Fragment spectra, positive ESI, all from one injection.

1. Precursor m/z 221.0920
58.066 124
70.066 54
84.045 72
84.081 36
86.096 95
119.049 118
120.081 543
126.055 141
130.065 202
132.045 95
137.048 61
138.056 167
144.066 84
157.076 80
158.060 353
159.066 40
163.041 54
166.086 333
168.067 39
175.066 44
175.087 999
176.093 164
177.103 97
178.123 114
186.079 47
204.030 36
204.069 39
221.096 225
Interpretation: [M+H]+ of C11H12N2O3; best candidate, uncertain: Oxindolylalanine, NC(CC1C(=O)Nc2ccccc21)C(=O)O. (p = 0.56). Retention time: 68 s.
Assigned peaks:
- m/z 177.103 C10H13N2O+ loss of CO2
- m/z 175.087 C10H11N2O+ loss of CH2O2
- m/z 166.086 C9H12NO2+ loss of C2HNO
- m/z 158.060 C10H8NO+ loss of CH5NO2
- m/z 157.076 C10H9N2+ loss of CH2O2 + H2O
- m/z 144.066 C6H10NO3+ loss of C5H3N
- m/z 138.056 C7H8NO2+ loss of C4H5NO
- m/z 132.045 C8H6NO+ loss of C3H7NO2
- m/z 130.065 C9H8N+ loss of C2H5NO3
- m/z 126.055 C6H8NO2+ loss of C5H5NO
- m/z 120.081 C8H10N+
- m/z 119.049 C8H7O+
- m/z 84.045 C4H6NO+
- m/z 70.066 C4H8N+
- m/z 58.066 C3H8N+
Candidates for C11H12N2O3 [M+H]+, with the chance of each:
- 0.56 Oxindolylalanine, NC(CC1C(=O)Nc2ccccc21)C(=O)O
- 0.04 5-hydroxy-l-tryptophan, NC(Cc1c[nH]c2ccc(O)cc12)C(=O)O
- 0.03 N=CC(=O)NC(Cc1ccccc1)C(=O)O (in silico)
- 0.37 not listed

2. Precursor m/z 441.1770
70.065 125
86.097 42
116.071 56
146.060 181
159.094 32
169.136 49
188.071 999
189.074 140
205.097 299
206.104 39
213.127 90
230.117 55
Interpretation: C22H25N4O6+; most likely C11H12N2O3 as [2M+H]+. No structure assigned. Another ion of the same compound would help confirm this. (p = 0.81). Retention time: 72 s.
Assigned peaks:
- m/z 230.117 C14H16NO2+
- m/z 213.127 C15H17O+
- m/z 205.097 C11H13N2O2+
- m/z 188.071 C11H10NO2+
- m/z 146.060 C9H8NO+
- m/z 116.071 C5H10NO2+
- m/z 86.097 C5H12N+
- m/z 70.065 C4H8N+

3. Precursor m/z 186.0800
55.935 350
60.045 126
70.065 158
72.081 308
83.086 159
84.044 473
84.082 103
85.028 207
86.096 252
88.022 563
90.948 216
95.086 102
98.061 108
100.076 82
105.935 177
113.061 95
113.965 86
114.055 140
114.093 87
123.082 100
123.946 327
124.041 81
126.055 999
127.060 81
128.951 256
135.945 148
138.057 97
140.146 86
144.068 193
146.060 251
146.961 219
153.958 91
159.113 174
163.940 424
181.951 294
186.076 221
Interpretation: By mass alone: 123.082 C8H11O+, 95.086 C7H11+, 84.082 C5H10N+, 83.086 C6H11+, 72.081 C4H10N+, 70.065 C4H8N+. Retention time: 108 s.

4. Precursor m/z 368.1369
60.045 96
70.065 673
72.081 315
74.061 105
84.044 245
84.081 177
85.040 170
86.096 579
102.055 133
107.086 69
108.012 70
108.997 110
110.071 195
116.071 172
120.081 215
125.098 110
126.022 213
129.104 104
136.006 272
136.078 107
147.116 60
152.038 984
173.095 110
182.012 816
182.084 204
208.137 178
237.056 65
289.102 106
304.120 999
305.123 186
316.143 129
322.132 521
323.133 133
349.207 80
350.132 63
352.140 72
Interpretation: Precursor loses CH2O2 to 322.132, CH2O2 + H2O to 304.120. By mass alone: 120.081 C8H10N+, 116.071 C5H10NO2+, 107.086 C8H11+, 102.055 C4H8NO2+, 86.096 C5H12N+, 85.040 C3H5N2O+, 84.081 C5H10N+, 84.044 C4H6NO+, 74.061 C3H8NO+, 72.081 C4H10N+, 70.065 C4H8N+, 60.045 C2H6NO+. Tentative formulas, best first: C14H26NO8S+ (93% of fragment height). Retention time: 115 s.

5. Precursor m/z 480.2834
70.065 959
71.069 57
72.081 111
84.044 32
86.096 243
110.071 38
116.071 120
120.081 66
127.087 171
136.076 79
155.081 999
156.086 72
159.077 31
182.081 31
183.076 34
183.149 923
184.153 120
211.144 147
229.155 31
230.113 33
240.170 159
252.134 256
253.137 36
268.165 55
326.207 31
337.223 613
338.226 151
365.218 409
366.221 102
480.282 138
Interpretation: Tentatively CCC(C)C(NC(=O)C1CCCN1C(=O)CNC(=O)C1CCCN1)C(=O)N1CCCC1C(=O)O or a related isomer (C23H37N5O6, [M+H]+). Class: Polypeptides. (p = 0.55). Retention time: 133 s.
Assigned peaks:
- m/z 480.282 C23H38N5O6+ precursor
- m/z 365.218 C18H29N4O4+
- m/z 337.223 C17H29N4O3+
- m/z 268.165 C13H22N3O3+
- m/z 252.134 C12H18N3O3+
- m/z 240.170 C12H22N3O2+
- m/z 211.144 C11H19N2O2+
- m/z 183.149 C10H19N2O+
- m/z 155.081 C7H11N2O2+
- m/z 136.076 C8H10NO+
- m/z 127.087 C6H11N2O+
- m/z 120.081 C8H10N+
- m/z 116.071 C5H10NO2+
- m/z 86.096 C5H12N+
- m/z 72.081 C4H10N+
- m/z 70.065 C4H8N+
Candidates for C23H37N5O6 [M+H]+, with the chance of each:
- 0.55 CCC(C)C(NC(=O)C1CCCN1C(=O)CNC(=O)C1CCCN1)C(=O)N1CCCC1C(=O)O
- 0.03 CC(C)CC(NC(=O)C1CCCN1C(=O)CNC(=O)C1CCCN1)C(=O)N1CCCC1C(=O)O (in silico)
- 0.42 not listed

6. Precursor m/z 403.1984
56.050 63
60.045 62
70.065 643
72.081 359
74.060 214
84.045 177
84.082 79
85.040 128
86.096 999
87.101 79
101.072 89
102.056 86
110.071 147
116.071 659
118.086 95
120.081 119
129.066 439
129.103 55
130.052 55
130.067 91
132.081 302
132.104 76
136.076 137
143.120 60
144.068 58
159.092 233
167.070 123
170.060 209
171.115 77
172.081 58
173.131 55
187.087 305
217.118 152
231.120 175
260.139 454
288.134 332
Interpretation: Best ion formula, uncertain: C20H27N4O5+. (p = 0.70). Retention time: 134 s.
Assigned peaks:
- m/z 288.134 C15H18N3O3+
- m/z 260.139 C14H18N3O2+
- m/z 217.118 C9H17N2O4+
- m/z 187.087 C11H11N2O+
- m/z 170.060 C11H8NO+
- m/z 167.070 C9H11O3+
- m/z 159.092 C10H11N2+
- m/z 136.076 C8H10NO+
- m/z 132.081 C9H10N+
- m/z 129.103 C6H13N2O+
- m/z 129.066 C5H9N2O2+
- m/z 120.081 C8H10N+
- m/z 118.086 C5H12NO2+
- m/z 116.071 C5H10NO2+
- m/z 110.071 C5H8N3+
- m/z 102.056 C4H8NO2+
- m/z 101.072 C4H9N2O+
- m/z 86.096 C5H12N+
- m/z 85.040 C3H5N2O+
- m/z 84.082 C5H10N+
- m/z 84.045 C4H6NO+
- m/z 74.060 C3H8NO+
- m/z 72.081 C4H10N+
- m/z 70.065 C4H8N+
- m/z 60.045 C2H6NO+
- m/z 56.050 C3H6N+

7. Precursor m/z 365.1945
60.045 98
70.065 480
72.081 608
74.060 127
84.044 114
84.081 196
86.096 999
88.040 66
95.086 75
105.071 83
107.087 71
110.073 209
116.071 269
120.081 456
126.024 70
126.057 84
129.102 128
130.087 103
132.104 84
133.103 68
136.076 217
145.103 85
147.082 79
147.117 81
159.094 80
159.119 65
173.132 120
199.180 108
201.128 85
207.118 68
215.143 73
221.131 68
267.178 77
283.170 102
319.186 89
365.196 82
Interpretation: By mass alone: 147.117 C11H15+, 130.087 C6H12NO2+, 120.081 C8H10N+, 116.071 C5H10NO2+, 107.087 C8H11+, 105.071 C8H9+, 95.086 C7H11+, 88.040 C3H6NO2+, 86.096 C5H12N+, 84.081 C5H10N+, 84.044 C4H6NO+, 74.060 C3H8NO+, 72.081 C4H10N+, 70.065 C4H8N+, 60.045 C2H6NO+. Tentative formulas, best first: C15H29N2O8+ (90% of fragment height). Retention time: 134 s.

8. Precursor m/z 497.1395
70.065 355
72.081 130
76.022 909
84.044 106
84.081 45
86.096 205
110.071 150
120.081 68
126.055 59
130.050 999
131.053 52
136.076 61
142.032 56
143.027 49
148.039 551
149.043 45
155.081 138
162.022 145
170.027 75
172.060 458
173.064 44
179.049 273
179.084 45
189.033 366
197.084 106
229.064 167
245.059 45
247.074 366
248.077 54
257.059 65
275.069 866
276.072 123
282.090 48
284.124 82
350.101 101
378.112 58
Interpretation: By mass alone: 130.050 C5H8NO3+, 120.081 C8H10N+, 86.096 C5H12N+, 84.044 C4H6NO+, 72.081 C4H10N+, 70.065 C4H8N+. Retention time: 134 s.

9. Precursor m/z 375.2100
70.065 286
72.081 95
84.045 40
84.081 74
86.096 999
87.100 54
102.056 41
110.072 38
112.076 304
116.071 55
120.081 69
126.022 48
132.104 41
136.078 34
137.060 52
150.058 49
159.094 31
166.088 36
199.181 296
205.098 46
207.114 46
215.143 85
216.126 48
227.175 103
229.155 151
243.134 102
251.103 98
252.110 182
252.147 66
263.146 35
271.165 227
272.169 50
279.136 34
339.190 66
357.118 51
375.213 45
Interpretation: Best ion formula, uncertain: C17H31N2O7+. (p = 0.53). Retention time: 149 s.
Assigned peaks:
- m/z 375.213 C17H31N2O7+ precursor
- m/z 339.190 C17H27N2O5+ loss of 2 H2O
- m/z 271.165 C13H23N2O4+
- m/z 252.110 C9H18NO7+
- m/z 243.134 C11H19N2O4+
- m/z 229.155 C11H21N2O3+
- m/z 227.175 C12H23N2O2+
- m/z 215.143 C15H19O+
- m/z 205.098 C11H13N2O2+
- m/z 199.181 C11H23N2O+
- m/z 137.060 C8H9O2+
- m/z 120.081 C8H10N+
- m/z 116.071 C5H10NO2+
- m/z 112.076 C6H10NO+
- m/z 102.056 C4H8NO2+
- m/z 86.096 C5H12N+
- m/z 84.081 C5H10N+
- m/z 84.045 C4H6NO+
- m/z 72.081 C4H10N+
- m/z 70.065 C4H8N+

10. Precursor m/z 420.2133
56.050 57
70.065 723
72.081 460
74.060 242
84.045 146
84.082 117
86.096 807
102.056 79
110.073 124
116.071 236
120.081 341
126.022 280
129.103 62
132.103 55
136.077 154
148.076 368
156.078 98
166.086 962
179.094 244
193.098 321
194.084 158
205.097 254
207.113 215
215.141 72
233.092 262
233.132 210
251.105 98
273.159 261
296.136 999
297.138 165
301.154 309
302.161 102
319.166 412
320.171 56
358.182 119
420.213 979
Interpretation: By mass alone: 120.081 C8H10N+, 116.071 C5H10NO2+, 102.056 C4H8NO2+, 86.096 C5H12N+, 84.082 C5H10N+, 84.045 C4H6NO+, 74.060 C3H8NO+, 72.081 C4H10N+, 70.065 C4H8N+, 56.050 C3H6N+. Tentative formulas, best first: C21H30N3O6+ (100% of fragment height). Retention time: 153 s.

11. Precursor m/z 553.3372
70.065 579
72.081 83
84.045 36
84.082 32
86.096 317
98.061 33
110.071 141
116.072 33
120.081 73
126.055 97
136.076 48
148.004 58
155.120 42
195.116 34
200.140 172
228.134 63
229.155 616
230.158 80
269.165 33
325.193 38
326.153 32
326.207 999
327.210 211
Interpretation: Tentatively CCC(C)C(NC(=O)C(N)CC(N)=O)C(=O)N1CCCC1C(=O)N1CCCC1C(=O)NC(CC(C)C)C(=O)O or a related isomer (C26H44N6O7, [M+H]+). Class: Polypeptides. (p = 0.53). Retention time: 156 s.
Assigned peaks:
- m/z 326.207 C16H28N3O4+
- m/z 229.155 C11H21N2O3+
- m/z 228.134 C10H18N3O3+
- m/z 200.140 C9H18N3O2+
- m/z 136.076 C8H10NO+
- m/z 126.055 C6H8NO2+
- m/z 120.081 C8H10N+
- m/z 110.071 C5H8N3+
- m/z 86.096 C5H12N+
- m/z 72.081 C4H10N+
- m/z 70.065 C4H8N+
Candidates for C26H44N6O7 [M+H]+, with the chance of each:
- 0.30 CCC(C)C(NC(=O)C(N)CC(N)=O)C(=O)N1CCCC1C(=O)N1CCCC1C(=O)NC(CC(C)C)C(=O)O
- 0.10 CCC(C)C(NC(=O)C1CCCN1C(=O)C1CCCN1C(=O)C(NC(=O)C(N)CC(N)=O)C(C)CC)C(=O)O (in silico)
- 0.60 not listed

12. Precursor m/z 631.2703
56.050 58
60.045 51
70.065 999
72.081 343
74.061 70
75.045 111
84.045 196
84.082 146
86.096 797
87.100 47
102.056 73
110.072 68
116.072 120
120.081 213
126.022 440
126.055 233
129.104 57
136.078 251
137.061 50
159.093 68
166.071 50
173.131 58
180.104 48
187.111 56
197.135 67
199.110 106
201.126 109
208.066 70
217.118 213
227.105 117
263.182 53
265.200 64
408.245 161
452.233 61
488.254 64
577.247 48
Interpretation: By mass alone: 137.061 C8H9O2+, 129.104 C6H13N2O+, 120.081 C8H10N+, 116.072 C5H10NO2+, 102.056 C4H8NO2+, 86.096 C5H12N+, 84.082 C5H10N+, 84.045 C4H6NO+, 75.045 C3H7O2+, 74.061 C3H8NO+, 72.081 C4H10N+, 70.065 C4H8N+, 60.045 C2H6NO+, 56.050 C3H6N+. Retention time: 165 s.

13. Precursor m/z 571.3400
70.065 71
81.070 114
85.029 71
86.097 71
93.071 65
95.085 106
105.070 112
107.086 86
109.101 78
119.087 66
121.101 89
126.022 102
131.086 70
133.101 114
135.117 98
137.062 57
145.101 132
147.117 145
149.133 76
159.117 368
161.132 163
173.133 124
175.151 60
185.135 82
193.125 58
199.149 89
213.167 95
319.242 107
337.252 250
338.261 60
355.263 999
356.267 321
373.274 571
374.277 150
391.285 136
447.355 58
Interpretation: By mass alone: 173.133 C13H17+, 161.132 C12H17+, 159.117 C12H15+, 149.133 C11H17+, 147.117 C11H15+, 145.101 C11H13+, 135.117 C10H15+, 133.101 C10H13+, 131.086 C10H11+, 121.101 C9H13+, 119.087 C9H11+, 109.101 C8H13+, 107.086 C8H11+, 105.070 C8H9+, 95.085 C7H11+, 93.071 C7H9+, 86.097 C5H12N+, 85.029 C4H5O2+, 81.070 C6H9+, 70.065 C4H8N+. Retention time: 216 s.

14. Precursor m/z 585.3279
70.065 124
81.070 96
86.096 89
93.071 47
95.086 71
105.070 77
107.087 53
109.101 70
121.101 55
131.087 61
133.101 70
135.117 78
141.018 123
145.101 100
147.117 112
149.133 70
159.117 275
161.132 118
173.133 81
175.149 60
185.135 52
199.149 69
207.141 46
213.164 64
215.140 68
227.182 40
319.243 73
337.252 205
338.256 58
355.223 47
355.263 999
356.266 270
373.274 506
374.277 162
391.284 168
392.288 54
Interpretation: By mass alone: 173.133 C13H17+, 161.132 C12H17+, 159.117 C12H15+, 149.133 C11H17+, 147.117 C11H15+, 145.101 C11H13+, 135.117 C10H15+, 133.101 C10H13+, 121.101 C9H13+, 109.101 C8H13+, 107.087 C8H11+, 105.070 C8H9+, 95.086 C7H11+, 86.096 C5H12N+, 81.070 C6H9+, 70.065 C4H8N+. Retention time: 221 s.

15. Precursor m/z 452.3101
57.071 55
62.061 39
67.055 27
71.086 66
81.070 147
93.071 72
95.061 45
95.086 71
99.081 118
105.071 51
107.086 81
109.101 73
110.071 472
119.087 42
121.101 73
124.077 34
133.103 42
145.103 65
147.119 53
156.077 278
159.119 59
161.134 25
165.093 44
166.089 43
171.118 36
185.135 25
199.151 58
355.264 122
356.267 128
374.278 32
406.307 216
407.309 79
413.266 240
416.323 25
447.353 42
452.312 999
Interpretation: C24H42N3O5+; most likely C24H41N3O5 as [M+H]+. No structure assigned. Class: Carboxylic acids and derivatives. A better scan would help confirm this. (p = 0.85). Retention time: 228 s.
Assigned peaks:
- m/z 452.312 C24H42N3O5+ precursor
- m/z 406.307 C23H40N3O3+ loss of CH2O2
- m/z 171.118 C13H15+
- m/z 156.077 C6H10N3O2+
- m/z 124.077 C7H10NO+
- m/z 121.101 C9H13+
- m/z 110.071 C5H8N3+
- m/z 109.101 C8H13+
- m/z 107.086 C8H11+
- m/z 105.071 C8H9+
- m/z 99.081 C6H11O+
- m/z 95.086 C7H11+
- m/z 95.061 C5H7N2+
- m/z 93.071 C7H9+
- m/z 81.070 C6H9+
- m/z 71.086 C5H11+
- m/z 67.055 C5H7+
- m/z 62.061 C2H8NO+
- m/z 57.071 C4H9+
Candidates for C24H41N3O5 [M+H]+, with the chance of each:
- 0.10 O=C(O)CCCCCCCCCCCCCCCCC(=O)NC(Cc1cnc[nH]1)C(=O)O (in silico)
- 0.03 O=C(CCCCCCCC1OC1CCCCCCCCO)NC(Cc1cnc[nH]1)C(=O)O (in silico)
- 0.87 not listed

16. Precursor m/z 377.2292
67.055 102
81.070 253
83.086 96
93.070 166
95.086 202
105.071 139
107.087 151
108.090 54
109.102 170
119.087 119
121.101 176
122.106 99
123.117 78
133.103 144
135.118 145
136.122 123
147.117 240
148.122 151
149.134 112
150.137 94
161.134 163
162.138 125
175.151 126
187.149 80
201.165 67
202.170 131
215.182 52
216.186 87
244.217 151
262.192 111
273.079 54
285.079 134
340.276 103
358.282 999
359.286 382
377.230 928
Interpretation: Best ion formula, uncertain: C22H33O5+. The call may need more than this one scan. Retention time: 282 s.

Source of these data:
Species: Mus musculus
MS platform: Q Exactive
Preparation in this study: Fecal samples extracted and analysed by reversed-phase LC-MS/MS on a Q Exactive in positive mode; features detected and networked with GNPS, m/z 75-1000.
Time: age 14.5 weeks
Treatment: intermittent hypoxia and hypercapnia
Material: feces
Health: obstructive sleep apnea model
Method: RPLC positive mode Q Exactive
Genotype: Ldlr knockout
Medium: high-fat diet
Dataset: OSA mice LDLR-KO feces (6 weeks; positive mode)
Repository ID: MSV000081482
